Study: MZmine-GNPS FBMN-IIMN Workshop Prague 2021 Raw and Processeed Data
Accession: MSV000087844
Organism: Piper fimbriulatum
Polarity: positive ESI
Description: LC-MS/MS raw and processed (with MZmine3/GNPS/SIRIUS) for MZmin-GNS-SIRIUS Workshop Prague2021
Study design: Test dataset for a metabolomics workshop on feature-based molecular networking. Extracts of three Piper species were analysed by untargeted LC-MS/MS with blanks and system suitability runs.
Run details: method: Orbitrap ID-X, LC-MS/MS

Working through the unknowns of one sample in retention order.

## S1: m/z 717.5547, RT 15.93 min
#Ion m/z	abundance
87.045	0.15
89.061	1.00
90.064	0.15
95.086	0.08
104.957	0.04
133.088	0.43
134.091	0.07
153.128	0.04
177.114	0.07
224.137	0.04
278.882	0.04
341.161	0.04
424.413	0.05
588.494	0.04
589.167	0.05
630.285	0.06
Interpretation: Ion formula probably C36H78NO12+. The selected precursor is its M+1 isotope peak.

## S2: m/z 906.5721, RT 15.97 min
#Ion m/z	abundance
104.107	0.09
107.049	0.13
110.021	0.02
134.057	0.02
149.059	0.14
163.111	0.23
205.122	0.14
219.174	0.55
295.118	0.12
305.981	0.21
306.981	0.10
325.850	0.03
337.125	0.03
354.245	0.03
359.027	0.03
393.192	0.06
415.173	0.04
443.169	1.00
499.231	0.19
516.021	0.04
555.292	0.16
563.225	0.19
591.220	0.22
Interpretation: Low-mass fragments fit 163.111 C11H15O+, 107.049 C7H7O+, 104.107 C5H14NO+. Formula: undetermined. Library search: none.

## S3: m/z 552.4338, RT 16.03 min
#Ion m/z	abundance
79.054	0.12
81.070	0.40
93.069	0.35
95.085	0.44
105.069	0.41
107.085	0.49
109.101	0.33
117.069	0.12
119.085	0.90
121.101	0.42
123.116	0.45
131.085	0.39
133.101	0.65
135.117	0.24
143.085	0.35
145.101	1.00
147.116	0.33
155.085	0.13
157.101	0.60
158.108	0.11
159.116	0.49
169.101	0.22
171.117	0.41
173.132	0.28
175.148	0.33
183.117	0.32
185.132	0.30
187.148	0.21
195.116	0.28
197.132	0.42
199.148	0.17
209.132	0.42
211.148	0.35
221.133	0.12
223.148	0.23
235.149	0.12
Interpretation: Low-mass fragments fit 173.132 C13H17+, 171.117 C13H15+, 169.101 C13H13+, 159.116 C12H15+, 157.101 C12H13+, 155.085 C12H11+, 147.116 C11H15+, 145.101 C11H13+, 143.085 C11H11+, 135.117 C10H15+, 133.101 C10H13+, 131.085 C10H11+, 123.116 C9H15+, 121.101 C9H13+, 119.085 C9H11+, 117.069 C9H9+, 109.101 C8H13+, 107.085 C8H11+, 105.069 C8H9+, 95.085 C7H11+, 93.069 C7H9+, 81.070 C6H9+, 79.054 C6H7+. Formula: undetermined. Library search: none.

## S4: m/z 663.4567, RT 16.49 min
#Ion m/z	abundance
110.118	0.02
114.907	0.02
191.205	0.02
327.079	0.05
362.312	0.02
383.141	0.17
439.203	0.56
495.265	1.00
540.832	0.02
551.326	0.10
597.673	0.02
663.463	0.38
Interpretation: [M+H]+ of C42H63O4P; probably Tris(2,4-di-tert-butylphenyl)phosphate, CC(C)(C)c1ccc(OP(=O)(Oc2ccc(C(C)(C)C)cc2C(C)(C)C)Oc2ccc(C(C)(C)C)cc2C(C)(C)C)c(C(C)(C)C)c1 or a near isomer.
Structure candidates for C42H63O4P [M+H]+, most likely first: Tris(2,4-di-tert-butylphenyl)phosphate, CC(C)(C)c1ccc(OP(=O)(Oc2ccc(C(C)(C)C)cc2C(C)(C)C)Oc2ccc(C(C)(C)C)cc2C(C)(C)C)c(C(C)(C)C)c1 (0.43); tris(3,5-ditert-butylphenyl) phosphate, CC(C)(C)c1cc(OP(=O)(Oc2cc(C(C)(C)C)cc(C(C)(C)C)c2)Oc2cc(C(C)(C)C)cc(C(C)(C)C)c2)cc(C(C)(C)C)c1 (0.03); none of these (0.54)
Peak formulas, by exact mass: m/z 383.141 C22H24O4P+; m/z 439.203 C26H32O4P+; m/z 495.265 C30H40O4P+ (loss of C12H24); m/z 551.326 C34H48O4P+ (loss of C8H16)

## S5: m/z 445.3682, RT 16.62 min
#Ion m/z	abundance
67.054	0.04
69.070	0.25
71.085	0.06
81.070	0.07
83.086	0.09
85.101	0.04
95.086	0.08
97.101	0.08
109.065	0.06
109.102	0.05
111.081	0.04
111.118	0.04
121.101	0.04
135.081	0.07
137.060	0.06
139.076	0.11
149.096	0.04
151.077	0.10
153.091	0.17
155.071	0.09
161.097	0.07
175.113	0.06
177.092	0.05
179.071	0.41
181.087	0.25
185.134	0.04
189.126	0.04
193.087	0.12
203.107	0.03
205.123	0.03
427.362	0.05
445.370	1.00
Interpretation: Low-mass fragments fit 149.096 C10H13O+, 135.081 C9H11O+, 121.101 C9H13+, 109.065 C7H9O+, 97.101 C7H13+, 95.086 C7H11+, 85.101 C6H13+, 83.086 C6H11+, 81.070 C6H9+, 71.085 C5H11+, 69.070 C5H9+, 67.054 C5H7+. Formula: undetermined. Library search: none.

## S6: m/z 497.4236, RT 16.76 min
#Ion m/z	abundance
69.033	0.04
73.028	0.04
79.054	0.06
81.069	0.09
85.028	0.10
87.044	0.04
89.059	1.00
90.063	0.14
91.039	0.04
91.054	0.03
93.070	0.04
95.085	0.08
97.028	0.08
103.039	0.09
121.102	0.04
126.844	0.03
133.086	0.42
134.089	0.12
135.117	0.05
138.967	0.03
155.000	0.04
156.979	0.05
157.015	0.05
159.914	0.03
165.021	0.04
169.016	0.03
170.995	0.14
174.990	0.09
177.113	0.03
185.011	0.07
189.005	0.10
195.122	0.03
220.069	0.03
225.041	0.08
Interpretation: Ion formula probably C26H58NO7+. The selected precursor is its M+1 isotope peak.

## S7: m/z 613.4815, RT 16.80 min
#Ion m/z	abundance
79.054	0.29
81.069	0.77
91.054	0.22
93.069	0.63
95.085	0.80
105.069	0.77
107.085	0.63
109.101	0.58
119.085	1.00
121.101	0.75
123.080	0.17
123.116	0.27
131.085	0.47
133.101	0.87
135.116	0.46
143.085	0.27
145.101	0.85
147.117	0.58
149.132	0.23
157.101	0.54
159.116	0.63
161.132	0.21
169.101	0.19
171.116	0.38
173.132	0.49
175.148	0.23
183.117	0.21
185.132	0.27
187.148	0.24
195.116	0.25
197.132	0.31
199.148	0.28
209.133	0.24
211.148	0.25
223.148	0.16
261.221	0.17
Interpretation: Likely formula C39H64O5 ([M+H]+, ion C39H65O5+). This scan alone may not settle the call.
Peak formulas, by exact mass: m/z 79.054 C6H7+; m/z 81.069 C6H9+; m/z 91.054 C7H7+; m/z 93.069 C7H9+; m/z 95.085 C7H11+; m/z 105.069 C8H9+; m/z 107.085 C8H11+; m/z 109.101 C8H13+; m/z 119.085 C9H11+; m/z 121.101 C9H13+; m/z 123.080 C8H11O+; m/z 123.116 C9H15+; m/z 131.085 C10H11+; m/z 133.101 C10H13+; m/z 135.116 C10H15+; m/z 143.085 C11H11+; m/z 145.101 C11H13+; m/z 147.117 C11H15+; m/z 149.132 C11H17+; m/z 157.101 C12H13+; m/z 159.116 C12H15+; m/z 161.132 C12H17+; m/z 169.101 C13H13+; m/z 171.116 C13H15+; m/z 173.132 C13H17+; m/z 175.148 C13H19+; m/z 183.117 C14H15+; m/z 185.132 C14H17+; m/z 187.148 C14H19+; m/z 195.116 C15H15+; m/z 197.132 C15H17+; m/z 199.148 C15H19+; m/z 209.133 C16H17+; m/z 211.148 C16H19+; m/z 223.148 C17H19+; m/z 261.221 C18H29O+

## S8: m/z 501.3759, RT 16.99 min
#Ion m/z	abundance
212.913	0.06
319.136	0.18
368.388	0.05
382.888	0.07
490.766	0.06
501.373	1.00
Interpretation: Ion formula probably C26H54NaO7+. This ion alone may not settle the call.

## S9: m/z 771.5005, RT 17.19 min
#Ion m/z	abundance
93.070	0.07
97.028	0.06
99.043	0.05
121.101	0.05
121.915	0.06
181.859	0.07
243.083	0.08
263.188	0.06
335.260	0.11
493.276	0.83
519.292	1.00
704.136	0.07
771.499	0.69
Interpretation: Low-mass fragments fit 99.043 C5H7O2+, 97.028 C5H5O2+, 93.070 C7H9+. Formula: undetermined. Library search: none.

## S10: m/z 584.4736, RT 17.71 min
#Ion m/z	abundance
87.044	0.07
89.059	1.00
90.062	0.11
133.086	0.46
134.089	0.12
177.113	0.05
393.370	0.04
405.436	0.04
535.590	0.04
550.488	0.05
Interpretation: [M+NH4]+ of C30H62O9; a weak lead is CCCCCCCCCCCCCCOCCOCCOCCOCCOCCOCCOCCOCCO or something close to it.
Structure candidates for C30H62O9 [M+NH4]+, most likely first: CCCCCCCCCCCCCCOCCOCCOCCOCCOCCOCCOCCOCCO (0.35); none of these (0.65)
Peak formulas, by exact mass: m/z 87.044 C4H7O2+; m/z 89.059 C4H9O2+; m/z 133.086 C6H13O3+

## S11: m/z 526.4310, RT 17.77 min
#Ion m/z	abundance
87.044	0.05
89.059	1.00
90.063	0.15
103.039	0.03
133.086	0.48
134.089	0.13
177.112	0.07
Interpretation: Likely formula C27H56O8 ([M+NH4]+, ion C27H60NO8+).
Structure candidates for C27H56O8 [M+NH4]+, most likely first: CCCCCCCCCCCCCOCCOCCOCCOCCOCCOCCOCCO (0.12); CCCCCCCCCCCC(C)OCCOCCOCCOCCOCCOCCOCCO (in silico) (0.06); none of these (0.82)
Peak formulas, by exact mass: m/z 87.044 C4H7O2+

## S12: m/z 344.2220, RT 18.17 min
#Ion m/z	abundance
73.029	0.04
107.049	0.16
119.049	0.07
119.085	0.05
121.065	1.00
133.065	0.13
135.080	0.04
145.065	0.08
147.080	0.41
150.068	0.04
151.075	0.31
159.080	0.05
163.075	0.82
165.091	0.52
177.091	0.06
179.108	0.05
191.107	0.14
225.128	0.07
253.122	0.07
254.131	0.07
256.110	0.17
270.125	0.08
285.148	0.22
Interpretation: Ion formula probably C21H30NO3+.
Peak formulas, by exact mass: m/z 73.029 C3H5O2+; m/z 107.049 C7H7O+; m/z 119.049 C8H7O+; m/z 119.085 C9H11+; m/z 121.065 C8H9O+; m/z 133.065 C9H9O+; m/z 135.080 C9H11O+; m/z 145.065 C10H9O+ (loss of C11H21NO2); m/z 147.080 C10H11O+ (loss of C11H19NO2); m/z 151.075 C9H11O2+ (loss of C12H19NO); m/z 159.080 C11H11O+ (loss of C10H19NO2); m/z 163.075 C10H11O2+ (loss of C11H19NO); m/z 165.091 C10H13O2+ (loss of C11H17NO); m/z 177.091 C11H13O2+ (loss of C10H17NO); m/z 191.107 C12H15O2+ (loss of C9H15NO); m/z 225.128 C16H17O+ (loss of C5H13NO2); m/z 256.110 C16H16O3+•; m/z 285.148 C18H21O3+ (loss of C3H9N)

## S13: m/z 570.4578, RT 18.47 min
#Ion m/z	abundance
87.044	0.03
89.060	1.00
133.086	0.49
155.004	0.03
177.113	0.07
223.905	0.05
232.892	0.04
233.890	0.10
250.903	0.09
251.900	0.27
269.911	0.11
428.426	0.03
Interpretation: Ion formula probably C29H64NO9+. The call may need more than this one scan.
Peak formulas, by exact mass: m/z 89.060 C4H9O2+; m/z 133.086 C6H13O3+

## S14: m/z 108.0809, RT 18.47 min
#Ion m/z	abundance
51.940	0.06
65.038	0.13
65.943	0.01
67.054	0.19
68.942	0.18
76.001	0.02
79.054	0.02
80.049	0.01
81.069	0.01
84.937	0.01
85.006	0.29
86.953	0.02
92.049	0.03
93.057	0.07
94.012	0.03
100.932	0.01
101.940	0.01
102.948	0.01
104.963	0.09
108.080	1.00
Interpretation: Ion formula C7H10N+; adduct and structure open.

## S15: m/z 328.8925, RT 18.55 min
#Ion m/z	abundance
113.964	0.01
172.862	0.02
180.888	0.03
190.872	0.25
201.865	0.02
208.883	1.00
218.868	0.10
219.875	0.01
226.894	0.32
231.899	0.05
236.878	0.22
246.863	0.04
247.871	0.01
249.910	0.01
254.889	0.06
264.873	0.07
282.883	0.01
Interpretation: Likely inorganic or metal-containing ion.

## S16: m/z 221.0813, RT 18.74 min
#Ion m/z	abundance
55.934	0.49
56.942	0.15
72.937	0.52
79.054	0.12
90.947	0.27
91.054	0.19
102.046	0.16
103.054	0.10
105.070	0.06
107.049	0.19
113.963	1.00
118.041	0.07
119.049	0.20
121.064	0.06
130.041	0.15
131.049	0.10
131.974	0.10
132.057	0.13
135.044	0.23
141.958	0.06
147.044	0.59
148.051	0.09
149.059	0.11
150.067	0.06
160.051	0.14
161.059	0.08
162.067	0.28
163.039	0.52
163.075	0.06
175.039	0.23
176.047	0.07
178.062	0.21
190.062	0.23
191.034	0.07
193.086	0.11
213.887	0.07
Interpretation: Ion formula C12H13O4+; adduct and structure open. Possibly formed in the source.
Peak formulas, by exact mass: m/z 79.054 C6H7+ (loss of C6H6O4); m/z 91.054 C7H7+ (loss of C5H6O4); m/z 102.046 C8H6+•; m/z 103.054 C8H7+ (loss of C4H6O4); m/z 105.070 C8H9+ (loss of C4H4O4); m/z 107.049 C7H7O+ (loss of C5H6O3); m/z 119.049 C8H7O+ (loss of C4H6O3); m/z 121.064 C8H9O+ (loss of C4H4O3); m/z 130.041 C9H6O+•; m/z 131.049 C9H7O+ (loss of C3H6O3); m/z 132.057 C9H8O+•; m/z 135.044 C8H7O2+ (loss of C4H6O2); m/z 147.044 C9H7O2+ (loss of C3H6O2); m/z 149.059 C9H9O2+ (loss of C3H4O2); m/z 160.051 C10H8O2+•; m/z 161.059 C10H9O2+ (loss of C2H4O2); m/z 162.067 C10H10O2+•; m/z 163.039 C9H7O3+ (loss of C3H6O); m/z 163.075 C10H11O2+ (loss of C2H2O2); m/z 175.039 C10H7O3+ (loss of C2H6O); m/z 178.062 C10H10O3+•; m/z 190.062 C11H10O3+•; m/z 191.034 C10H7O4+ (loss of C2H6); m/z 193.086 C11H13O3+ (loss of CO)

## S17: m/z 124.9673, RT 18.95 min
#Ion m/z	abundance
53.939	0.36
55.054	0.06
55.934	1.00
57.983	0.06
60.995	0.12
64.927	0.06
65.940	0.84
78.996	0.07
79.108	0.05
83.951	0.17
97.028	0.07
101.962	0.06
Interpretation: Likely inorganic or metal-containing ion.
